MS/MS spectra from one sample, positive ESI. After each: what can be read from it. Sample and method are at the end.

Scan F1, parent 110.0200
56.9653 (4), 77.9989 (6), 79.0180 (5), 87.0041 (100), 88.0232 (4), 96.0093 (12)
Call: Likely magnesium adduct ion: MgC2H4N3O+. Estimated probability 0.92. Observed at 196 s.

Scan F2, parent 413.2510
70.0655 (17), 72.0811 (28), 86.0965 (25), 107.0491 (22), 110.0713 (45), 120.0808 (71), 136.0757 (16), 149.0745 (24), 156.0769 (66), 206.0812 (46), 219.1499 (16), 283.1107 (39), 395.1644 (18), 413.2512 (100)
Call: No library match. No formula scored well. Fragments with one fitting formula: 120.0808 C8H10N+, 86.0965 C5H12N+, 72.0811 C4H10N+, 70.0655 C4H8N+. Commonly read as 120.0808 (phenylalanine immonium), 86.0965 (leucine or isoleucine immonium), 70.0655 (proline immonium), though other structures fit. Observed at 197 s.

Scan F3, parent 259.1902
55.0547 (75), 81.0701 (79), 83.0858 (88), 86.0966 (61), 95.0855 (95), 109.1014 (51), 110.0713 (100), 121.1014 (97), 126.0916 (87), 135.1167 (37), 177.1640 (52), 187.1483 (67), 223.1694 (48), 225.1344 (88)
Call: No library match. No formula scored well. Losses from the precursor: 2 H2O to 223.1694. Fragments with one fitting formula: 110.0713 C5H8N3+, 109.1014 C8H13+, 95.0855 C7H11+, 86.0966 C5H12N+, 83.0858 C6H11+, 81.0701 C6H9+, 55.0547 C4H7+. Commonly read as 110.0713 (histidine immonium), 86.0966 (leucine or isoleucine immonium), though other structures fit. Observed at 197 s.

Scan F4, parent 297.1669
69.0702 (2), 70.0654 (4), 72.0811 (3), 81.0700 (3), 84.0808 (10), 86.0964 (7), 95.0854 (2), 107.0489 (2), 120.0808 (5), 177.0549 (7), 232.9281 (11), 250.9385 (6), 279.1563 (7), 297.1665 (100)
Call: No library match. No formula scored well. Losses from the precursor: H2O to 279.1563. Fragments with one fitting formula: 120.0808 C8H10N+, 95.0854 C7H11+, 86.0964 C5H12N+, 84.0808 C5H10N+, 81.0700 C6H9+, 72.0811 C4H10N+, 70.0654 C4H8N+, 69.0702 C5H9+. Commonly read as 120.0808 (phenylalanine immonium), 86.0964 (leucine or isoleucine immonium), 84.0808 (lysine or pipecolate immonium), though other structures fit. Observed at 198 s.

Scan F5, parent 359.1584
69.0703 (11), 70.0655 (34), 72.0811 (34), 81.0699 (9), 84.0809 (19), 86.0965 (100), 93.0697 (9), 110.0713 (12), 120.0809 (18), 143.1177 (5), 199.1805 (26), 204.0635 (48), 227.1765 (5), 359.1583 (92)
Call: Likely formula C17H24N2O5 ([M+Na]+, ion C17H24N2NaO5+). A better scan would help confirm this. Estimated probability 0.71. Observed at 199 s.
Assigned peaks: 69.0703 = C5H9+; 70.0655 = C4H8N+; 72.0811 = C4H10N+; 81.0699 = C6H9+; 84.0809 = C5H10N+; 86.0965 = C5H12N+; 93.0697 = C7H9+; 120.0809 = C8H10N+; 143.1177 = C7H15N2O+; 204.0635 = C9H11NNaO3+ (C8H13NO2 lost); 359.1583 = C17H24N2NaO5+ (precursor)

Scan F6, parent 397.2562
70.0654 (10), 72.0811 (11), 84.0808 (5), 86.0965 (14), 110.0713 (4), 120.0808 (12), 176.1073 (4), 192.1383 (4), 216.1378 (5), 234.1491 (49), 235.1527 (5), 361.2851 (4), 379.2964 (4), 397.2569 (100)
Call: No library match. No formula scored well. Fragments with one fitting formula: 120.0808 C8H10N+, 110.0713 C5H8N3+, 86.0965 C5H12N+, 84.0808 C5H10N+, 72.0811 C4H10N+, 70.0654 C4H8N+. Commonly read as 120.0808 (phenylalanine immonium), 86.0965 (leucine or isoleucine immonium), 70.0654 (proline immonium), though other structures fit. Observed at 200 s.

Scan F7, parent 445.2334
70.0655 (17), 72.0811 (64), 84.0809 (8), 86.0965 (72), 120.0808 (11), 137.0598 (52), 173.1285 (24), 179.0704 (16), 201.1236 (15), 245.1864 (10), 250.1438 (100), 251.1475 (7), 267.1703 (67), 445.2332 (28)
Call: [M+H]+ of C24H32N2O6; best candidate, uncertain: JBIR-94, COc1cc(CCC(=O)NCCCCNC(=O)CCc2ccc(O)c(OC)c2)ccc1O. Class: Phenols. Estimated probability 0.62. Observed at 201 s.
Assigned peaks: 70.0655 = C4H8N+; 72.0811 = C4H10N+; 84.0809 = C5H10N+; 86.0965 = C5H12N+; 120.0808 = C8H10N+; 137.0598 = C8H9O2+; 173.1285 = C8H17N2O2+; 179.0704 = C10H11O3+; 201.1236 = C9H17N2O3+; 245.1864 = C12H25N2O3+; 250.1438 = C14H20NO3+ (C10H13NO3 lost); 267.1703 = C14H23N2O3+ (C10H10O3 lost); 445.2332 = C24H33N2O6+ (precursor)
Candidates for C24H32N2O6 [M+H]+, with the chance of each: 62% JBIR-94, COc1cc(CCC(=O)NCCCCNC(=O)CCc2ccc(O)c(OC)c2)ccc1O; 3% COc1ccc(CCC(=O)NCCCCNC(=O)CCc2ccc(OC)c(O)c2)cc1O (in silico); 35% something else

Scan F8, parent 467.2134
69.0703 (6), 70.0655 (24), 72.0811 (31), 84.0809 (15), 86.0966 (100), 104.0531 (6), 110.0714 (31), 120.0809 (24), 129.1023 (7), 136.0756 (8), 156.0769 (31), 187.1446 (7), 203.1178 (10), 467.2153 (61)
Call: [M+Na]+ of C24H32N2O6; best candidate, uncertain: JBIR-94, COc1cc(CCC(=O)NCCCCNC(=O)CCc2ccc(O)c(OC)c2)ccc1O. Another ion of the same compound would help confirm this. Estimated probability 0.54. Observed at 202 s.
Assigned peaks: 69.0703 = C5H9+; 70.0655 = C4H8N+; 72.0811 = C4H10N+; 84.0809 = C5H10N+; 86.0966 = C5H12N+; 120.0809 = C8H10N+; 129.1023 = C6H13N2O+; 136.0756 = C8H10NO+; 187.1446 = C9H19N2O2+; 203.1178 = C12H15N2O+; 467.2153 = C24H32N2NaO6+ (precursor)
